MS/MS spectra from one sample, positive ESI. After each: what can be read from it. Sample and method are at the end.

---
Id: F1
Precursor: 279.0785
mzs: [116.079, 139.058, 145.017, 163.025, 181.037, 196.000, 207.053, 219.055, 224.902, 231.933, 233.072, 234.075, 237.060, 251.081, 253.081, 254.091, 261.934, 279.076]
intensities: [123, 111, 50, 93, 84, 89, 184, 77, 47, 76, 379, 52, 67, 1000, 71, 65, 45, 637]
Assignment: Ion formula probably C16H11N2O3+. A better scan would help confirm this. (p = 0.73). tR 0.8 min.
Fragment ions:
233.072 C15H9N2O+ loss of CH2O2
251.081 C15H11N2O2+ loss of CO
279.076 C16H11N2O3+ precursor

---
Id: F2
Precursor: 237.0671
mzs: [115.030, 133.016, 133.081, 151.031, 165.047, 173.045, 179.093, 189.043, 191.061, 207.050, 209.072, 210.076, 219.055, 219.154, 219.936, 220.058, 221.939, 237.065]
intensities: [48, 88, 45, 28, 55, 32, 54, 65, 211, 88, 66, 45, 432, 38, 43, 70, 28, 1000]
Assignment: C14H9N2O2+; most likely C14H8N2O2 as [M+H]+. No structure assigned. A better scan would help confirm this. (p = 0.83). tR 0.8 min.
Fragment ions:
191.061 C13H7N2+ loss of CH2O2
209.072 C13H9N2O+ loss of CO
237.065 C14H9N2O2+ precursor
Chance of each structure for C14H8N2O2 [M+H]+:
O=c1[nH]c2cc3c4c(cccc4c2[nH]c1=O)C=C3: 0.22
O=c1ccc2nc(O)cc3c4ccccc4n1c23: 0.09
O=c1cccc(C#CC#Cc2cccc(=O)[nH]2)[nH]1: 0.07
none of these: 0.62

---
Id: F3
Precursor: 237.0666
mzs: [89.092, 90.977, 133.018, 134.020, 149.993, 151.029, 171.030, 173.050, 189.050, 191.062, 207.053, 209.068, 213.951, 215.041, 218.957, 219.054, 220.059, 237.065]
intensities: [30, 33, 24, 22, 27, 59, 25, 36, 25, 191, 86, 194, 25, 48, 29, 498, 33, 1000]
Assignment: C14H9N2O2+; most likely C14H8N2O2 as [M+H]+. No structure assigned. A better scan would help confirm this. (p = 0.85). tR 0.9 min.
Fragment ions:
191.062 C13H7N2+ loss of CH2O2
207.053 C13H7N2O+ loss of CH2O
237.065 C14H9N2O2+ precursor
Chance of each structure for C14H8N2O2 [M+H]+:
O=c1[nH]c2cc3c4c(cccc4c2[nH]c1=O)C=C3: 0.22
O=c1ccc2nc(O)cc3c4ccccc4n1c23: 0.09
O=c1cccc(C#CC#Cc2cccc(=O)[nH]2)[nH]1: 0.07
none of these: 0.62

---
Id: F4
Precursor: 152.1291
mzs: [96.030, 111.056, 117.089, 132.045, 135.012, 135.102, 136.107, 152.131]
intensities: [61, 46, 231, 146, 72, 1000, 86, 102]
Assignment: C6H18NO3+; most likely C6H14O3 as [M+NH4]+. No structure assigned. A better scan would help confirm this. (p = 0.90). tR 0.9 min.
Fragment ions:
135.102 C6H15O3+ loss of NH3
Chance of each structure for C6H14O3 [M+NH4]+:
2-(2-Ethoxyethoxy)ethanol, CCOCCOCCO: 0.25
1,1'-oxydi-2-propanol, CC(O)COCC(C)O: 0.05
3-(3-hydroxypropoxy)propan-1-ol, OCCCOCCCO: 0.04
none of these: 0.66

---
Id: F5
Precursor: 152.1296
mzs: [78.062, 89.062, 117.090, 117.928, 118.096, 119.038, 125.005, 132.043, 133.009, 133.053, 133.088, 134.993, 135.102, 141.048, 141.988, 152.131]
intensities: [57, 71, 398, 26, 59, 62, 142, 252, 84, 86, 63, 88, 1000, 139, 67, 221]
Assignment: C6H18NO3+; most likely C6H14O3 as [M+NH4]+. No structure assigned. A better scan would help confirm this. (p = 0.91). tR 0.9 min.
Fragment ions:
117.090 C6H13O2+ loss of H2O + NH3
135.102 C6H15O3+ loss of NH3
Chance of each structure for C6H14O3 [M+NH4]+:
1,1'-oxydi-2-propanol, CC(O)COCC(C)O: 0.12
2-(2-Ethoxyethoxy)ethanol, CCOCCOCCO: 0.09
none of these: 0.79

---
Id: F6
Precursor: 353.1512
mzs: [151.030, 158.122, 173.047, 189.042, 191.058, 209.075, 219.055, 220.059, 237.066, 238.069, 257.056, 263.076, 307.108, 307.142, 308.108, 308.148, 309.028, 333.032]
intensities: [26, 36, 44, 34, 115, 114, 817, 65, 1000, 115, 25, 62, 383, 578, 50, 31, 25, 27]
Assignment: Ion formula probably C20H21N2O4+. (p = 0.71). tR 0.9 min.
Fragment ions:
237.066 C14H9N2O2+ loss of C6H12O2
307.108 C18H15N2O3+ loss of C2H6O
307.142 C19H19N2O2+ loss of CH2O2

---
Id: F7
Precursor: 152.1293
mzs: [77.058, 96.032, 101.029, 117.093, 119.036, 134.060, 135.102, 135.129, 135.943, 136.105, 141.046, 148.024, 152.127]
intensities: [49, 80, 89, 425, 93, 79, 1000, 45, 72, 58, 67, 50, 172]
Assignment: C6H18NO3+; most likely C6H14O3 as [M+NH4]+. No structure assigned. A better scan would help confirm this. (p = 0.90). tR 0.9 min.
Fragment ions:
77.058 C3H9O2+ loss of C3H9NO
135.102 C6H15O3+ loss of NH3
152.127 C6H18NO3+ precursor
Chance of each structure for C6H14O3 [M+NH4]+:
2-(2-Ethoxyethoxy)ethanol, CCOCCOCCO: 0.25
1,1'-oxydi-2-propanol, CC(O)COCC(C)O: 0.05
3-(3-hydroxypropoxy)propan-1-ol, OCCCOCCCO: 0.04
none of these: 0.66

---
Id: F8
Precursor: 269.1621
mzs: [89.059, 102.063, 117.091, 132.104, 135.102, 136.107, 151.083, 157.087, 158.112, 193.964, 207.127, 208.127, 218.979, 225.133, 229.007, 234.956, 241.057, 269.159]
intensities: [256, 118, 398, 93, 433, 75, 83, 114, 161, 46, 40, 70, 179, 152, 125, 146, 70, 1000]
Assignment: Low-mass fragments fit 89.059 C4H9O2+. Ranked ion formulas (unconfirmed): C12H21N4O3+ 0.20. tR 0.9 min.

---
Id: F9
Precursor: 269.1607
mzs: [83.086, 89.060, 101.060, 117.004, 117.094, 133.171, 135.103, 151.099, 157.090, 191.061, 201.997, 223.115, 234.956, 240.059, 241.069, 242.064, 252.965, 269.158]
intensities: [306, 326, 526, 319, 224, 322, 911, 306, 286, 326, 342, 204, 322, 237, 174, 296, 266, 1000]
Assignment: Ion formula probably C11H25O7+. Another ion of the same compound would help confirm this. Much of the strong signal is not assigned to this ion. tR 0.9 min.

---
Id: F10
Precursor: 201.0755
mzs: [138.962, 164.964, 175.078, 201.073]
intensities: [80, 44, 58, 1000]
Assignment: Reads as inorganic or metal-containing ion. A better scan would help confirm this. (p = 0.78). tR 0.9 min.

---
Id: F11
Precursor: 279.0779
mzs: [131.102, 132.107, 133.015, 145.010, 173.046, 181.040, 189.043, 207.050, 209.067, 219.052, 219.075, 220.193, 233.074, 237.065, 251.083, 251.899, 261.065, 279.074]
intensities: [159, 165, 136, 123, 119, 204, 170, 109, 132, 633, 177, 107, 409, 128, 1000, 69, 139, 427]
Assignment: Ion formula probably C16H11N2O3+. A better scan would help confirm this. tR 1.0 min.

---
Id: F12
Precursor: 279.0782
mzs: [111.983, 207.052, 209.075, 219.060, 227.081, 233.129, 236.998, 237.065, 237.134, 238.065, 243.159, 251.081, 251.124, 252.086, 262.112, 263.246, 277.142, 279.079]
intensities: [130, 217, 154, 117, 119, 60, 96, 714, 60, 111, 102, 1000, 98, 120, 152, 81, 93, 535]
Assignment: Ion formula probably C16H11N2O3+. A better scan would help confirm this. (p = 0.73). tR 1.0 min.
Fragment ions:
237.065 C14H9N2O2+ loss of C2H2O
251.081 C15H11N2O2+ loss of CO
279.079 C16H11N2O3+ precursor

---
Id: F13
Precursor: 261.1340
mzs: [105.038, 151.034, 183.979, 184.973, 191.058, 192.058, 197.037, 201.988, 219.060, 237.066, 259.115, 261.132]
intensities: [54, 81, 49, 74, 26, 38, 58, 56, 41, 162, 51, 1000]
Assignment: Ion formula probably C10H22NaO6+. Another ion of the same compound would help confirm this. tR 1.0 min.

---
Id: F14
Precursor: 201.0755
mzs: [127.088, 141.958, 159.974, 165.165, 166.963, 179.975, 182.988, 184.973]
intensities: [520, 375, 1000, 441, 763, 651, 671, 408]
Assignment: Reads as inorganic or metal-containing ion. A better scan would help confirm this. (p = 0.78). tR 1.0 min.

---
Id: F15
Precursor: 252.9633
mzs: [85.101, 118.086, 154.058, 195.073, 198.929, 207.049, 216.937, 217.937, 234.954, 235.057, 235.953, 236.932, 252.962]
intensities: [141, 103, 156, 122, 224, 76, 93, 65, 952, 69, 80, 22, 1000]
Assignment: Reads as inorganic or metal-containing ion. A better scan would help confirm this. (p = 0.78). tR 1.0 min.

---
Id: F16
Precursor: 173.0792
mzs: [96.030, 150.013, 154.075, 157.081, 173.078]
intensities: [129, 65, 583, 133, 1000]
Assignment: Ion formula probably C6H14NaO4+. Another ion of the same compound would help confirm this. tR 1.0 min.

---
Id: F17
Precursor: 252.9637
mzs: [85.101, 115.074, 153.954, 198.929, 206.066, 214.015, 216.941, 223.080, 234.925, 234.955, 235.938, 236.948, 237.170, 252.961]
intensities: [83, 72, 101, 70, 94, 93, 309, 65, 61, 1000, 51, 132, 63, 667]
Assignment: Reads as inorganic or metal-containing ion. (p = 0.80). tR 1.0 min.

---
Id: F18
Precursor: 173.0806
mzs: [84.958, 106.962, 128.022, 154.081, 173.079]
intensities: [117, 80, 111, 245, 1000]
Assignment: Ion formula probably C6H14NaO4+. Another ion of the same compound would help confirm this. tR 1.0 min.

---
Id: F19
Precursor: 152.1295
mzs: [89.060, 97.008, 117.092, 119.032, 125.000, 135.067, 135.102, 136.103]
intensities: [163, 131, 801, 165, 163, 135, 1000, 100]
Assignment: Ion formula probably C6H18NO3+. (p = 0.65). tR 1.1 min.
Fragment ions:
89.060 C4H9O2+ loss of C2H9NO
117.092 C6H13O2+ loss of H2O + NH3
135.102 C6H15O3+ loss of NH3

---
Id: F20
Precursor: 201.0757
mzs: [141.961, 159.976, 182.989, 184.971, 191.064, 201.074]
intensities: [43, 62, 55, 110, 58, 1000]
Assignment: Reads as inorganic or metal-containing ion. A better scan would help confirm this. (p = 0.78). tR 1.1 min.

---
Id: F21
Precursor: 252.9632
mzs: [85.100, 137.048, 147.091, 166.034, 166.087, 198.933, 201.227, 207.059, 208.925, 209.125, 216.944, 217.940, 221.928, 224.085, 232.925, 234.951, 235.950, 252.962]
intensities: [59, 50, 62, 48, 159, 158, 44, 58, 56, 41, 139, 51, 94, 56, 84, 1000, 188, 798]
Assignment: Reads as inorganic or metal-containing ion. (p = 0.80). tR 1.1 min.

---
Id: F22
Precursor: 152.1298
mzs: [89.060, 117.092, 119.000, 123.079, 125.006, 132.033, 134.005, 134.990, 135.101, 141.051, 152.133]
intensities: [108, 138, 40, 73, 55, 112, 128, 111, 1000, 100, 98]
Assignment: C6H18NO3+; most likely C6H14O3 as [M+NH4]+. No structure assigned. A better scan would help confirm this. (p = 0.84). tR 1.1 min.
Fragment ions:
89.060 C4H9O2+ loss of C2H9NO
117.092 C6H13O2+ loss of H2O + NH3
135.101 C6H15O3+ loss of NH3
Chance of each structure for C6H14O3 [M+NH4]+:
2-(2-Ethoxyethoxy)ethanol, CCOCCOCCO: 0.22
1,1'-oxydi-2-propanol, CC(O)COCC(C)O: 0.05
3-(3-hydroxypropoxy)propan-1-ol, OCCCOCCCO: 0.04
none of these: 0.69

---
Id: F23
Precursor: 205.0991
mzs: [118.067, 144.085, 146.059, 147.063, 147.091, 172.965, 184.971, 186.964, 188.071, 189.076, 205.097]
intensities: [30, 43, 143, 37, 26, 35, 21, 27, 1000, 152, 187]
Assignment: Tentatively Tryptophan, NC(Cc1c[nH]c2ccccc12)C(=O)O (C11H12N2O2, [M+H]+). A better scan would help confirm this. (p = 0.69). tR 1.1 min.
Fragment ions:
146.059 C9H8NO+ loss of C2H5NO
188.071 C11H10NO2+ loss of NH3
205.097 C11H13N2O2+ precursor
Chance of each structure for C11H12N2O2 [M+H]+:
Tryptophan, NC(Cc1c[nH]c2ccccc12)C(=O)O: 0.69
none of these: 0.31

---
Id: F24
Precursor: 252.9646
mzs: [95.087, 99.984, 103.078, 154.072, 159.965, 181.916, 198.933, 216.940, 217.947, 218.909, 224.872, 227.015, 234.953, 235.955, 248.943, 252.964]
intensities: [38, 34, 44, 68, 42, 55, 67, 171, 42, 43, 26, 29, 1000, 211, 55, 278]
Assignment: Reads as inorganic or metal-containing ion. (p = 0.80). tR 1.1 min.

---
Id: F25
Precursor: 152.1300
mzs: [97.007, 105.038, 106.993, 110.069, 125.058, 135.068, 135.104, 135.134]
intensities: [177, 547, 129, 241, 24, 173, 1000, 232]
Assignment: Ion formula probably C6H18NO3+. A better scan would help confirm this. tR 1.1 min.

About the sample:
Sample origin: Homo sapiens
Mass spectrometer: maXis
Run details: method: C18 reverse phase, ESI positive, maXis; material: facial skin swab; extract: ethanol-water 1:1; clinical group: healthy
Data set: Shiseido skin samples
Tags: skin, beauty products
Accession: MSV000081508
